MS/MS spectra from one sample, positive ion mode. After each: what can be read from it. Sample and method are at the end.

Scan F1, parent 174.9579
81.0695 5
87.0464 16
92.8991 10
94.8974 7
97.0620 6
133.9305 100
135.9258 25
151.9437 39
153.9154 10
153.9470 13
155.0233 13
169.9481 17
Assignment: Likely inorganic or metal-containing ion. Observed at 9.5 min.

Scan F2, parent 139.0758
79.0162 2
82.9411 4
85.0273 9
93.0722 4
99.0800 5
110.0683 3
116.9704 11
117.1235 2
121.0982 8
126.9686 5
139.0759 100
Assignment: Best ion formula, uncertain: C8H11O2+. Observed at 9.6 min.

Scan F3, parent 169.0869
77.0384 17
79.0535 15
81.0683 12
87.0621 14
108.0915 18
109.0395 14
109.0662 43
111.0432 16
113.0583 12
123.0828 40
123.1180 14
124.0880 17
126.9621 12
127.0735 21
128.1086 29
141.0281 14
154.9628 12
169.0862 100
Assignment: Best ion formula, uncertain: C9H13O3+. Observed at 9.6 min.

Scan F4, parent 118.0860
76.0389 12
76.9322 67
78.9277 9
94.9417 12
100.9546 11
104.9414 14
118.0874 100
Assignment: Best ion formula, uncertain: C5H12NO2+. A better scan would help confirm this. Observed at 9.7 min.

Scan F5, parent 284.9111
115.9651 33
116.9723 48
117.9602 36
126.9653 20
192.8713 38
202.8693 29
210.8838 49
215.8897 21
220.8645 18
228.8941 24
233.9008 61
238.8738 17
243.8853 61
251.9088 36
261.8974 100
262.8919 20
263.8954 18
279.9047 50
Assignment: Likely inorganic or metal-containing ion. A better scan would help confirm this. Observed at 9.8 min.

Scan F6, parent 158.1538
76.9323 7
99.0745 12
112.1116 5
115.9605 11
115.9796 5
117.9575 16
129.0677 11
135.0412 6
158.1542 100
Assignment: Best ion formula, uncertain: C9H20NO+. A better scan would help confirm this. Observed at 9.9 min.

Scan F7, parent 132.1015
86.0963 100 C5H12N+ (loss of CH2O2)
87.1019 13
87.8694 8
87.8967 8
88.0031 9
92.9046 8
92.9491 7
97.0081 8
103.9613 6
106.0158 11
107.0100 8
115.9628 18
116.9767 8
119.9614 6
121.9659 14
123.9632 7
124.9701 8
132.1005 19 C6H14NO2+ (precursor)
Assignment: Tentatively Leucine, CC(C)CC(N)C(=O)O or a related isomer (C6H13NO2, [M+H]+). Class: Carboxylic acids and derivatives. Observed at 9.9 min.
Chance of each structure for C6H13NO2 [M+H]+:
Leucine, CC(C)CC(N)C(=O)O, p=0.65
Isoleucine, CCC(C)C(N)C(=O)O, p=0.06
none of these, p=0.29

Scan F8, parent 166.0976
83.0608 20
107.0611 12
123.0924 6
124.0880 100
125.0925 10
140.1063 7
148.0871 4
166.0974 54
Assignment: C8H12N3O+; most likely C8H11N3O as [M+H]+. No structure assigned. Observed at 10.0 min.

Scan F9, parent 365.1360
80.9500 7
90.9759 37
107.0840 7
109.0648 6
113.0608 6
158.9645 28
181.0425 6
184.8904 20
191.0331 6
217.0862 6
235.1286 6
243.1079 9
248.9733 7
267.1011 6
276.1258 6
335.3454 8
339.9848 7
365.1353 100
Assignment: Best ion formula, uncertain: C20H22NaO5+. A better scan would help confirm this. Observed at 10.0 min.

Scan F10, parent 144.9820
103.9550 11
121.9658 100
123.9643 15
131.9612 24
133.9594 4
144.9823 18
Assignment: Likely inorganic or metal-containing ion. Observed at 10.0 min.

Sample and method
Instrument: maXis
Run type: pooled QC
Project: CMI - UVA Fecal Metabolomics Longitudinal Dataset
